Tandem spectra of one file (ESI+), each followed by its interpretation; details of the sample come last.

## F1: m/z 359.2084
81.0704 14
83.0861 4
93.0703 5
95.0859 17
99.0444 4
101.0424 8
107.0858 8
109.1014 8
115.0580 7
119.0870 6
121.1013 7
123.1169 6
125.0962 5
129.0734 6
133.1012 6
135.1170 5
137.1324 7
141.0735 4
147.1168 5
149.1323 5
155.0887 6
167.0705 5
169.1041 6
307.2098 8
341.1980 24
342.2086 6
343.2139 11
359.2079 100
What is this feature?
Neutral losses: H2O to 341.1980. Low-mass fragments fit 149.1323 C11H17+, 147.1168 C11H15+, 137.1324 C10H17+, 135.1170 C10H15+, 125.0962 C8H13O+, 123.1169 C9H15+, 121.1013 C9H13+, 109.1014 C8H13+, 107.0858 C8H11+, 99.0444 C5H7O2+, 95.0859 C7H11+, 93.0703 C7H9+, 83.0861 C6H11+, 81.0704 C6H9+. Elutes at 3.9 min.

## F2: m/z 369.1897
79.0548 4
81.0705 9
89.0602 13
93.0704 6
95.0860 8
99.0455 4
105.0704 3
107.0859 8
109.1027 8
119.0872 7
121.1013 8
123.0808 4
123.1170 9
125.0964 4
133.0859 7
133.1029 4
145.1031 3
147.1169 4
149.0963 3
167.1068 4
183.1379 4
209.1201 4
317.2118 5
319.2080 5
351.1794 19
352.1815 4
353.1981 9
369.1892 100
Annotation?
Best ion formula, uncertain: C19H29O7+. (p = 0.59). Elutes at 3.9 min.
Assigned peaks: 79.0548 = C6H7+; 81.0705 = C6H9+; 89.0602 = C4H9O2+; 93.0704 = C7H9+; 95.0860 = C7H11+; 105.0704 = C8H9+; 107.0859 = C8H11+; 121.1013 = C9H13+; 123.0808 = C8H11O+; 123.1170 = C9H15+; 125.0964 = C8H13O+; 147.1169 = C11H15+; 149.0963 = C10H13O+; 167.1068 = C10H15O2+; 183.1379 = C11H19O2+ (loss of C8H10O5); 351.1794 = C19H27O6+ (loss of H2O); 369.1892 = precursor

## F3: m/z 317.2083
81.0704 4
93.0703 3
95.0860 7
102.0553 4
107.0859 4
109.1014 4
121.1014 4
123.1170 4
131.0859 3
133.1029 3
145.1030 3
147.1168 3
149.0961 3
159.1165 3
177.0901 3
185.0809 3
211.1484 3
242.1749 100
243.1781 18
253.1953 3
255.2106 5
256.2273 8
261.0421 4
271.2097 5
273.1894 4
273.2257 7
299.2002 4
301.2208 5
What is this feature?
Composition C18H30NaO3+; not identified further. Another ion of the same compound would help confirm this. Some main peaks are unassigned, so the spectrum may be mixed. Elutes at 4.0 min.

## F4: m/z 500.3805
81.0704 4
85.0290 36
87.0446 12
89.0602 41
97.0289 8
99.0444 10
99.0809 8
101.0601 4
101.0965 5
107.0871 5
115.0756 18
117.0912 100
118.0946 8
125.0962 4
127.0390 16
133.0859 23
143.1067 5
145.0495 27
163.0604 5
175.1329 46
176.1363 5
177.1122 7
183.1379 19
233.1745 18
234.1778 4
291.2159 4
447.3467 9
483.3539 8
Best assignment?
Tentatively PPG (8), CC(O)COC(C)COC(C)COC(C)COC(C)COC(C)COC(C)COC(C)CO or a related isomer (C24H50O9, [M+NH4]+). Likely class: Organooxygen compounds. (p = 0.55). Elutes at 4.0 min.
Candidates for C24H50O9 [M+NH4]+, with the chance of each: PPG (8), CC(O)COC(C)COC(C)COC(C)COC(C)COC(C)COC(C)COC(C)CO: 0.18; OCCCOCCCOCCCOCCCOCCCOCCCOCCCOCCCO: 0.04; not listed: 0.78
Assigned peaks: 81.0704 = C6H9+; 85.0290 = C4H5O2+; 87.0446 = C4H7O2+; 89.0602 = C4H9O2+; 97.0289 = C5H5O2+; 99.0444 = C5H7O2+; 99.0809 = C6H11O+; 101.0965 = C6H13O+; 115.0756 = C6H11O2+; 117.0912 = C6H13O2+; 127.0390 = C6H7O3+; 143.1067 = C8H15O2+; 145.0495 = C6H9O4+; 163.0604 = C6H11O5+; 175.1329 = C9H19O3+; 183.1379 = C11H19O2+; 233.1745 = C12H25O4+; 483.3539 = C24H51O9+ (loss of NH3)

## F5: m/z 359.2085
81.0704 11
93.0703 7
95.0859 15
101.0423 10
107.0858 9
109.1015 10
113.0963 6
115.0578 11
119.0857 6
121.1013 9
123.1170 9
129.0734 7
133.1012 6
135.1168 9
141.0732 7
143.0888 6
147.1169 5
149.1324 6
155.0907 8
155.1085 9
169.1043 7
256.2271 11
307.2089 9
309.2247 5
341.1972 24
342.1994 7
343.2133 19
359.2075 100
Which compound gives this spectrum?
Low-mass fragments fit 149.1324 C11H17+, 147.1169 C11H15+, 135.1168 C10H15+, 123.1170 C9H15+, 121.1013 C9H13+, 119.0857 C9H11+, 113.0963 C7H13O+, 109.1015 C8H13+, 107.0858 C8H11+, 95.0859 C7H11+, 93.0703 C7H9+, 81.0704 C6H9+. Elutes at 4.0 min.

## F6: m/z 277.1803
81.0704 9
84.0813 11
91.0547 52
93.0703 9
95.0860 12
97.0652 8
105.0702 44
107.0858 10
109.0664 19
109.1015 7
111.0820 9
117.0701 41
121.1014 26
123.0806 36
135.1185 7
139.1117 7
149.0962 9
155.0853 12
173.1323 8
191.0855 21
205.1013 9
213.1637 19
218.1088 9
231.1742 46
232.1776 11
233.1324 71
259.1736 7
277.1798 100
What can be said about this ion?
Neutral losses: CH2O2 to 231.1742, CH2O2 + H2O to 213.1637. Low-mass fragments fit 173.1323 C13H17+, 123.0806 C8H11O+, 121.1014 C9H13+, 117.0701 C9H9+, 109.1015 C8H13+, 107.0858 C8H11+, 105.0702 C8H9+, 97.0652 C6H9O+, 95.0860 C7H11+, 93.0703 C7H9+, 91.0547 C7H7+, 84.0813 C5H10N+, 81.0704 C6H9+. Possible markers: 91.0547 (benzyl or tropylium). Elutes at 4.0 min.

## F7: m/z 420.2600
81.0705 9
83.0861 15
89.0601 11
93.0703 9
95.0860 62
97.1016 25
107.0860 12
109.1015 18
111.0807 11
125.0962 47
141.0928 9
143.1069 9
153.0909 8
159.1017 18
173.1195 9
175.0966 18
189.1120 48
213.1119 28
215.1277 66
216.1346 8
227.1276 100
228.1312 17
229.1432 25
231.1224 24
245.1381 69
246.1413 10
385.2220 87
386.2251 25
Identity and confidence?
Best ion formula, uncertain: C20H38NO8+. Elutes at 4.0 min.
Assigned peaks: 81.0705 = C6H9+; 83.0861 = C6H11+; 89.0601 = C4H9O2+; 93.0703 = C7H9+; 95.0860 = C7H11+; 97.1016 = C7H13+; 107.0860 = C8H11+; 109.1015 = C8H13+; 111.0807 = C7H11O+; 125.0962 = C8H13O+; 143.1069 = C8H15O2+; 153.0909 = C9H13O2+; 159.1017 = C8H15O3+; 175.0966 = C8H15O4+; 189.1120 = C9H17O4+; 213.1119 = C11H17O4+; 215.1277 = C11H19O4+; 227.1276 = C12H19O4+ (loss of C8H19NO4); 229.1432 = C12H21O4+ (loss of C8H17NO4); 231.1224 = C11H19O5+ (loss of C9H19NO3); 245.1381 = C12H21O5+ (loss of C8H17NO3); 385.2220 = C20H33O7+ (loss of H2O + NH3)

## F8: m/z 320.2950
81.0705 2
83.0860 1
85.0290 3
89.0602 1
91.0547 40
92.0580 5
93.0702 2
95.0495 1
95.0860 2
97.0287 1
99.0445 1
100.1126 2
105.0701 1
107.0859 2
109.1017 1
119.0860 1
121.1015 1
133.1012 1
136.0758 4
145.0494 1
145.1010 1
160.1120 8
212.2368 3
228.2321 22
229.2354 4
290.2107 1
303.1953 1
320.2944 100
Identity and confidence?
Likely formula C21H38NO ([M]+, ion C21H38NO+). Likely class: Benzene and substituted derivatives. (p = 0.77). Elutes at 4.0 min.
Candidates for C21H38NO [M]+, with the chance of each: benzyl-(12-hydroxydodecyl)-dimethylazanium, C[N+](C)(CCCCCCCCCCCCO)Cc1ccccc1: 0.46; benzyl-(2-hydroxydodecyl)-dimethylazanium, CCCCCCCCCCC(O)C[N+](C)(C)Cc1ccccc1: 0.17; not listed: 0.37
Assigned peaks: 81.0705 = C6H9+; 91.0547 = C7H7+; 93.0702 = C7H9+; 95.0860 = C7H11+; 107.0859 = C8H11+; 136.0758 = C8H10NO+ (loss of C13H28); 160.1120 = C11H14N+ (loss of C10H24O); 212.2368 = C14H30N+ (loss of C7H8O); 228.2321 = C14H30NO+ (loss of C7H8); 320.2944 = precursor

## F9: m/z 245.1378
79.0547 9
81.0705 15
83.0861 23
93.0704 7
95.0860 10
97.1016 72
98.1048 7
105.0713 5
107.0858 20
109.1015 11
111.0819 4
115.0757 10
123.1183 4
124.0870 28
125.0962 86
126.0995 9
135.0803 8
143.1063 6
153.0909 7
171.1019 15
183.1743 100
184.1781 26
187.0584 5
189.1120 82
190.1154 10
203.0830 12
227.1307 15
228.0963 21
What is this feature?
Neutral losses: C6H10O5 to 83.0861. Low-mass fragments fit 171.1019 C9H15O3+, 125.0962 C8H13O+, 124.0870 C6H10N3+, 115.0757 C6H11O2+, 109.1015 C8H13+, 107.0858 C8H11+, 97.1016 C7H13+, 95.0860 C7H11+, 93.0704 C7H9+, 83.0861 C6H11+, 81.0705 C6H9+, 79.0547 C6H7+. Elutes at 4.1 min.

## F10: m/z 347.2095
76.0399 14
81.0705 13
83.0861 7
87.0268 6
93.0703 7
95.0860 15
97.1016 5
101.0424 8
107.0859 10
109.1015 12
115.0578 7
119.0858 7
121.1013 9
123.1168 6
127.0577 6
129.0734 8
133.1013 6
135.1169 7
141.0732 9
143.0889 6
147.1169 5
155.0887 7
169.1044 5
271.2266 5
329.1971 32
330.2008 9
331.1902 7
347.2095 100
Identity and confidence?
Low-mass fragments fit 147.1169 C11H15+, 135.1169 C10H15+, 123.1168 C9H15+, 121.1013 C9H13+, 119.0858 C9H11+, 109.1015 C8H13+, 107.0859 C8H11+, 97.1016 C7H13+, 95.0860 C7H11+, 93.0703 C7H9+, 83.0861 C6H11+, 81.0705 C6H9+, 76.0399 C2H6NO2+. Elutes at 4.1 min.

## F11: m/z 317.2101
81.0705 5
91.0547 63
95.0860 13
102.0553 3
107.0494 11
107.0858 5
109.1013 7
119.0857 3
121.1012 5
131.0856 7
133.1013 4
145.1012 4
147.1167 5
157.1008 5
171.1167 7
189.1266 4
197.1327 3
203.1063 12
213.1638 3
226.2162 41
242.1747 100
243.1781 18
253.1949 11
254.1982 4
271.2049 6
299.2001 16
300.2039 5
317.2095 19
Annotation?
Composition C20H29O3+; not identified further. Some main peaks are unassigned, so the spectrum may be mixed. Elutes at 4.1 min.

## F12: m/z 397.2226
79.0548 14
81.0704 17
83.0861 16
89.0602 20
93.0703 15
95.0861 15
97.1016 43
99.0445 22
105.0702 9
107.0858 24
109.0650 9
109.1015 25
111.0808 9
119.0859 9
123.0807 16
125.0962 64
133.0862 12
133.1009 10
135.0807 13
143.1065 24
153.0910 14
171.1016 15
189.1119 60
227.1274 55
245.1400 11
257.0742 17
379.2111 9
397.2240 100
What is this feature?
Best ion formula, uncertain: C21H33O7+. Another ion of the same compound would help confirm this. (p = 0.87). Elutes at 4.1 min.
Assigned peaks: 79.0548 = C6H7+; 81.0704 = C6H9+; 83.0861 = C6H11+; 89.0602 = C4H9O2+; 93.0703 = C7H9+; 95.0861 = C7H11+; 97.1016 = C7H13+; 99.0445 = C5H7O2+; 105.0702 = C8H9+; 107.0858 = C8H11+; 109.0650 = C7H9O+; 109.1015 = C8H13+; 111.0808 = C7H11O+; 119.0859 = C9H11+; 123.0807 = C8H11O+; 125.0962 = C8H13O+; 135.0807 = C9H11O+; 143.1065 = C8H15O2+; 153.0910 = C9H13O2+; 171.1016 = C9H15O3+; 189.1119 = C9H17O4+; 227.1274 = C12H19O4+ (loss of C9H14O3); 379.2111 = C21H31O6+ (loss of H2O); 397.2240 = precursor

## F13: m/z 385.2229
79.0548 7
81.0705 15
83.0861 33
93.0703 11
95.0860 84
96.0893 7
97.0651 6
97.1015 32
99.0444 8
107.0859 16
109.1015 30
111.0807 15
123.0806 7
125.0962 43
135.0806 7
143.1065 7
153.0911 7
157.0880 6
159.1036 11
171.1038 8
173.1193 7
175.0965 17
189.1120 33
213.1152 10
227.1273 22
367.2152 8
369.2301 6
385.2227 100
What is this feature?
Best ion formula, uncertain: C20H33O7+. Another ion of the same compound would help confirm this. (p = 0.85). Elutes at 4.1 min.
Assigned peaks: 79.0548 = C6H7+; 81.0705 = C6H9+; 83.0861 = C6H11+; 93.0703 = C7H9+; 95.0860 = C7H11+; 97.0651 = C6H9O+; 97.1015 = C7H13+; 99.0444 = C5H7O2+; 107.0859 = C8H11+; 109.1015 = C8H13+; 111.0807 = C7H11O+; 123.0806 = C8H11O+; 125.0962 = C8H13O+; 135.0806 = C9H11O+; 143.1065 = C8H15O2+; 153.0911 = C9H13O2+; 175.0965 = C8H15O4+; 189.1120 = C9H17O4+ (loss of C11H16O3); 227.1273 = C12H19O4+ (loss of C8H14O3); 385.2227 = precursor

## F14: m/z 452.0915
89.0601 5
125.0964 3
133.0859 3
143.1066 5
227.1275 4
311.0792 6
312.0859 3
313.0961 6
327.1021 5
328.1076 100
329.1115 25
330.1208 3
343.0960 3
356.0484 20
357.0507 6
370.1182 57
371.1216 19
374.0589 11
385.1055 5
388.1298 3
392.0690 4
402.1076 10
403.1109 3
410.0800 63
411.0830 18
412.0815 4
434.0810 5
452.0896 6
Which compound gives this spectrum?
Tentatively CC(=O)Nc1ccc(Nc2cc(S(=O)(=O)O)c(N)c3c2C(=O)c2ccccc2C3=O)cc1 or a related isomer (C22H17N3O6S, [M+H]+). Likely class: Anthracenes. (p = 0.50). Elutes at 4.1 min.
Candidates for C22H17N3O6S [M+H]+, with the chance of each: CC(=O)Nc1ccc(Nc2cc(S(=O)(=O)O)c(N)c3c2C(=O)c2ccccc2C3=O)cc1: 0.18; CC(=O)Nc1cccc(Nc2cc(S(=O)(=O)O)c(N)c3c2C(=O)c2ccccc2C3=O)c1: 0.14; not listed: 0.68
Assigned peaks: 313.0961 = C20H13N2O2+ (loss of C2H5NO4S); 328.1076 = C20H14N3O2+ (loss of C2H4O4S); 370.1182 = C22H16N3O3+ (loss of H2O3S); 374.0589 = C20H12N3O3S+ (loss of C2H6O3); 392.0690 = C20H14N3O4S+ (loss of C2H4O2); 402.1076 = C22H16N3O5+ (loss of H2OS); 410.0800 = C20H16N3O5S+ (loss of C2H2O); 434.0810 = C22H16N3O5S+ (loss of H2O); 452.0896 = precursor

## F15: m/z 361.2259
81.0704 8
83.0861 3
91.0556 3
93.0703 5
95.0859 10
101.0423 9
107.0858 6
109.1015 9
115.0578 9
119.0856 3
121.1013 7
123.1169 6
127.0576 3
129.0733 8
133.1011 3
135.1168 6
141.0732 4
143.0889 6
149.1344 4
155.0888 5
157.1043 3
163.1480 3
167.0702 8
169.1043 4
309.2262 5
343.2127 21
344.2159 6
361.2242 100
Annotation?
Low-mass fragments fit 163.1480 C12H19+, 135.1168 C10H15+, 123.1169 C9H15+, 121.1013 C9H13+, 119.0856 C9H11+, 109.1015 C8H13+, 107.0858 C8H11+, 95.0859 C7H11+, 93.0703 C7H9+, 83.0861 C6H11+, 81.0704 C6H9+. Elutes at 4.1 min.

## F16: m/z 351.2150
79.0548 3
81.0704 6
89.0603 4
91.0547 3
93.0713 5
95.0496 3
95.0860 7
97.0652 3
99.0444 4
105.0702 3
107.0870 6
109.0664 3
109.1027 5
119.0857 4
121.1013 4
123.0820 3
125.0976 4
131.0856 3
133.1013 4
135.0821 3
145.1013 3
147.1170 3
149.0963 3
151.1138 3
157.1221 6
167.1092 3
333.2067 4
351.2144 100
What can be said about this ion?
Best ion formula, uncertain: C18H32NaO5+. Elutes at 4.1 min.

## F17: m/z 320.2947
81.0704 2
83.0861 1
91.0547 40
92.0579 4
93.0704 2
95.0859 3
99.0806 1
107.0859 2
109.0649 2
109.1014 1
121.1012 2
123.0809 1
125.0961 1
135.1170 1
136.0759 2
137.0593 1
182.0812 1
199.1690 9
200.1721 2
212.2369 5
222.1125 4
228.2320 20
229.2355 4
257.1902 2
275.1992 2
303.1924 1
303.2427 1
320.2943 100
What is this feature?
Likely formula C21H38NO ([M]+, ion C21H38NO+). Likely class: Benzene and substituted derivatives. (p = 0.84). Elutes at 4.1 min.
Candidates for C21H38NO [M]+, with the chance of each: benzyl-(2-hydroxydodecyl)-dimethylazanium, CCCCCCCCCCC(O)C[N+](C)(C)Cc1ccccc1: 0.41; not listed: 0.59
Assigned peaks: 81.0704 = C6H9+; 91.0547 = C7H7+; 95.0859 = C7H11+; 109.0649 = C7H9O+; 121.1012 = C9H13+ (loss of C12H25NO); 212.2369 = C14H30N+ (loss of C7H8O); 228.2320 = C14H30NO+ (loss of C7H8); 320.2943 = precursor

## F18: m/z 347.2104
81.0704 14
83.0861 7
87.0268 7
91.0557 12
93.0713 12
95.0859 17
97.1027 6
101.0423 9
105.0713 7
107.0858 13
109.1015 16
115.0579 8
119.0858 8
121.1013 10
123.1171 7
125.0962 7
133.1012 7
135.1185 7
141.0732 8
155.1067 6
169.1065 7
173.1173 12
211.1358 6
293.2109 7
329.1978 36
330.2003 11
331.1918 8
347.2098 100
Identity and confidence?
Low-mass fragments fit 125.0962 C8H13O+, 123.1171 C9H15+, 121.1013 C9H13+, 119.0858 C9H11+, 109.1015 C8H13+, 107.0858 C8H11+, 95.0859 C7H11+, 83.0861 C6H11+, 81.0704 C6H9+. Elutes at 4.2 min.

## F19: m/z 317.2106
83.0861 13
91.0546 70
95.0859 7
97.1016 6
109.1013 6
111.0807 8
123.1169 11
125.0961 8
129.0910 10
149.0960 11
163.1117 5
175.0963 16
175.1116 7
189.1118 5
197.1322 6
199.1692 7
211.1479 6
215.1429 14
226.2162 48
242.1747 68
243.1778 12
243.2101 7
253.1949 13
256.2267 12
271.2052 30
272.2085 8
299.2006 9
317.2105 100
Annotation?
Likely formula C20H28O3 ([M+H]+, ion C20H29O3+). (p = 0.79). Elutes at 4.2 min.
Assigned peaks: 83.0861 = C6H11+; 91.0546 = C7H7+; 95.0859 = C7H11+; 97.1016 = C7H13+; 109.1013 = C8H13+; 111.0807 = C7H11O+; 123.1169 = C9H15+ (loss of C11H14O3); 125.0961 = C8H13O+ (loss of C12H16O2); 129.0910 = C7H13O2+ (loss of C13H16O); 149.0960 = C10H13O+ (loss of C10H16O2); 163.1117 = C11H15O+ (loss of C9H14O2); 175.1116 = C12H15O+ (loss of C8H14O2); 197.1322 = C15H17+ (loss of C5H12O3); 199.1692 = C12H23O2+ (loss of C8H6O); 211.1479 = C16H19+ (loss of C4H10O3); 215.1429 = C15H19O+ (loss of C5H10O2); 243.2101 = C18H27+ (loss of C2H2O3); 253.1949 = C19H25+ (loss of CH2O2 + H2O); 271.2052 = C19H27O+ (loss of CH2O2); 299.2006 = C20H27O2+ (loss of H2O); 317.2105 = precursor

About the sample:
Species: Homo sapiens
Acquired on: Q Exactive
Preparation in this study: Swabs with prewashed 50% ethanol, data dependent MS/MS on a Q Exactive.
Extract: 50% ethanol swab
Material: skin or object surface swab
Data set: MS Group 4 Person 4.1 through 4.4
MassIVE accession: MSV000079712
